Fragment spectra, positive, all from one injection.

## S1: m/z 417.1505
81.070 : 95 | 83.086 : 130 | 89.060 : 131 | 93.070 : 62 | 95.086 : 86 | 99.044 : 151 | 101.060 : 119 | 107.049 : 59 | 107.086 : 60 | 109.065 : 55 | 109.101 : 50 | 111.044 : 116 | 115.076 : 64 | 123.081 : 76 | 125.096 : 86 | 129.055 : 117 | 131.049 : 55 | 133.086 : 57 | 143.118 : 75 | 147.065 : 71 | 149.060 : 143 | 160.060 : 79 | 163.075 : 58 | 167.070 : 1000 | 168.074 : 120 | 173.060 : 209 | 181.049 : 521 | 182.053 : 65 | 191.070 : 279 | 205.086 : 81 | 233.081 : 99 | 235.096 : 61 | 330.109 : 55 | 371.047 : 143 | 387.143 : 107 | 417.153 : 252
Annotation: Formula candidates: C17H25N2O10+ 0.68. If right, neutral C17H24N2O10, [M+H]+. Under C17H25N2O10+: main product ions: 191.070 C11H11O3+, 181.049 C9H9O4+, 167.070 C9H11O3+. Eluted at 220 s.

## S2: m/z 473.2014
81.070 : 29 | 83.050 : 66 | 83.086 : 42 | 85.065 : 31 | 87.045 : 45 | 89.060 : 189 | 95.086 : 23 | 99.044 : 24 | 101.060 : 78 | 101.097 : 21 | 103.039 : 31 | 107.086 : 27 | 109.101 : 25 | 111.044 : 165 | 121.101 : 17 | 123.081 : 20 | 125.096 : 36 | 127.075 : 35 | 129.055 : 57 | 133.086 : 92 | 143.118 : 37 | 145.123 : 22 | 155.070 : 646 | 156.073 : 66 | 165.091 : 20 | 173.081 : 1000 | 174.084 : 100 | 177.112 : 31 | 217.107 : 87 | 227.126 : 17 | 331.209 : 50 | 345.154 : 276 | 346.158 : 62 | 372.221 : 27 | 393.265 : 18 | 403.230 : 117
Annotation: Fragments: 345.154 C16H25O8+, 173.081 C8H13O4+, 155.070 C8H11O3+, 89.060 C4H9O2+. Best ion formula, uncertain: C22H33O11+. Eluted at 224 s.

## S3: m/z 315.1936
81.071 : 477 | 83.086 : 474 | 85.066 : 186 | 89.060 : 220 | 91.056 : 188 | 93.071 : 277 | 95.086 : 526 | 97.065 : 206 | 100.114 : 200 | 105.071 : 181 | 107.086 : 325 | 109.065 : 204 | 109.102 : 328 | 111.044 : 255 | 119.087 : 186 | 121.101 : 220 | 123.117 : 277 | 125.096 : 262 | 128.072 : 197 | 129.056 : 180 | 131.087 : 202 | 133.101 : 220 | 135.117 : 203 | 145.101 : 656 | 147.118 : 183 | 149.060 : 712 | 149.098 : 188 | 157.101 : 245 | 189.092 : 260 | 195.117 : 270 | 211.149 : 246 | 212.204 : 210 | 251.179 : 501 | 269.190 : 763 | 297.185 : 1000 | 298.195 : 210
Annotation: Mass differences fit H2O to 297.185. Fragments with one fitting formula: 145.101 C11H13+, 109.102 C8H13+, 95.086 C7H11+, 83.086 C6H11+, 81.071 C6H9+. Eluted at 232 s.

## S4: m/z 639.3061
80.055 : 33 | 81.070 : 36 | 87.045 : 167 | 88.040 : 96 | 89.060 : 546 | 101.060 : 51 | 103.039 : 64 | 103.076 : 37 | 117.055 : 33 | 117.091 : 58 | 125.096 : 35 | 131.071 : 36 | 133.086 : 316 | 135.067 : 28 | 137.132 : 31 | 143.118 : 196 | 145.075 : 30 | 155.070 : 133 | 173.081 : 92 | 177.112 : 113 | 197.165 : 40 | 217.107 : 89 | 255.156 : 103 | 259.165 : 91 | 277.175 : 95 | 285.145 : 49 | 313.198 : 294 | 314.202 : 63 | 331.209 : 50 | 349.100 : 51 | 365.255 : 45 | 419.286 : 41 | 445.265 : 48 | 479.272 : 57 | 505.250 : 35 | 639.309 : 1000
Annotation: Fragments with one fitting formula: 117.091 C6H13O2+, 103.039 C4H7O3+, 89.060 C4H9O2+, 88.040 C3H6NO2+, 87.045 C4H7O2+. Commonly read as 89.060 (polyethylene glycol unit), though other structures fit. Eluted at 235 s.

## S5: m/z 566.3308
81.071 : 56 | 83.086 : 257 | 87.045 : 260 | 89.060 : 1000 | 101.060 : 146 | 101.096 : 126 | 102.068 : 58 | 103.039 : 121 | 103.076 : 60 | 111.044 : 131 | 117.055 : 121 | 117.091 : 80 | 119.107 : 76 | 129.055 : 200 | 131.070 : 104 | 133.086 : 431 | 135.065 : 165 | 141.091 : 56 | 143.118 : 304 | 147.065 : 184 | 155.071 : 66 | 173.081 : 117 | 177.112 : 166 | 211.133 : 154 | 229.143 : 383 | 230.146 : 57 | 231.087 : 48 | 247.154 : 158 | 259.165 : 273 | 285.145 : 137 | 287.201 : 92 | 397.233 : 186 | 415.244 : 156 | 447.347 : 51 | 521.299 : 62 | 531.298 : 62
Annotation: Fragments with one fitting formula: 129.055 C6H9O3+, 101.060 C5H9O2+, 89.060 C4H9O2+, 87.045 C4H7O2+, 83.086 C6H11+. Commonly read as 89.060 (polyethylene glycol unit), though other structures fit. Eluted at 235 s.

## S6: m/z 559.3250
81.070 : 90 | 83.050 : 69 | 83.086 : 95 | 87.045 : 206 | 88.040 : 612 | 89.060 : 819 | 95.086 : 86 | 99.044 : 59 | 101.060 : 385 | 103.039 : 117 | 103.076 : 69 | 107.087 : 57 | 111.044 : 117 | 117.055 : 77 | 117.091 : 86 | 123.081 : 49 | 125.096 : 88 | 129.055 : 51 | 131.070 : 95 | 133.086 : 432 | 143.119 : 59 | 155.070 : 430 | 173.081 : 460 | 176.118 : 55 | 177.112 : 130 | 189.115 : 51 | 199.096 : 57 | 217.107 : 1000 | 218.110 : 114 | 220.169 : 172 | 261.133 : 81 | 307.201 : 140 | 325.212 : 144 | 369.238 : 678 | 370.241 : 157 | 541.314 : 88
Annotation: Fragments with one fitting formula: 111.044 C6H7O2+, 101.060 C5H9O2+, 89.060 C4H9O2+, 88.040 C3H6NO2+, 87.045 C4H7O2+. Commonly read as 89.060 (polyethylene glycol unit), though other structures fit. Eluted at 241 s.

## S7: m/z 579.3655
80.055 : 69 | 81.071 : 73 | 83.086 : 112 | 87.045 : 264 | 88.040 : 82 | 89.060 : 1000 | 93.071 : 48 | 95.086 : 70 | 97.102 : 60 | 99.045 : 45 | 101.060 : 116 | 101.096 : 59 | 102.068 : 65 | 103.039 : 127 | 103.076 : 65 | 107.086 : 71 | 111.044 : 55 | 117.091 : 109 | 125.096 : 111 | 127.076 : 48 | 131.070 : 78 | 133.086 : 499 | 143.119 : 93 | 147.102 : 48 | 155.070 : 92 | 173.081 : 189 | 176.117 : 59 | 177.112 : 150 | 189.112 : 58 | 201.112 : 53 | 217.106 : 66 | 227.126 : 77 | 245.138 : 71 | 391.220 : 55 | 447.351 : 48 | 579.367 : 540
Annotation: Fragments with one fitting formula: 103.039 C4H7O3+, 101.060 C5H9O2+, 89.060 C4H9O2+, 87.045 C4H7O2+, 83.086 C6H11+. Commonly read as 89.060 (polyethylene glycol unit), though other structures fit. Eluted at 246 s.

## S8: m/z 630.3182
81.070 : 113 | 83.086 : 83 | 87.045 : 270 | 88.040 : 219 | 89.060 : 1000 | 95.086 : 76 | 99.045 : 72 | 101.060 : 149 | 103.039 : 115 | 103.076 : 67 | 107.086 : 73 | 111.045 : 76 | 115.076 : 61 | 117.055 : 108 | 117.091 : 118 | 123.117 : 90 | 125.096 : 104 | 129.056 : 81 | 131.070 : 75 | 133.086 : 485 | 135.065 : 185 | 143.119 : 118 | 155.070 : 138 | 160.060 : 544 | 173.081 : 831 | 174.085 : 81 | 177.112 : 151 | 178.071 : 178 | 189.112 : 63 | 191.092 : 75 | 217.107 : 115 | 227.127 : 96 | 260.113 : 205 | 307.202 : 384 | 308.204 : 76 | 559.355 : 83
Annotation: Fragments with one fitting formula: 155.070 C8H11O3+, 101.060 C5H9O2+, 89.060 C4H9O2+, 88.040 C3H6NO2+, 87.045 C4H7O2+. Commonly read as 89.060 (polyethylene glycol unit), though other structures fit. Eluted at 247 s.

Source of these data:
Listed for the study as a whole: Homo sapiens, environmental samples
MS platform: Orbitrap (Q-Exactive)
Preparation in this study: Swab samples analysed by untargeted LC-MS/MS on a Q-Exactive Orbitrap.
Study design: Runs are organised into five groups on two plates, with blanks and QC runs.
Material: swab
MassIVE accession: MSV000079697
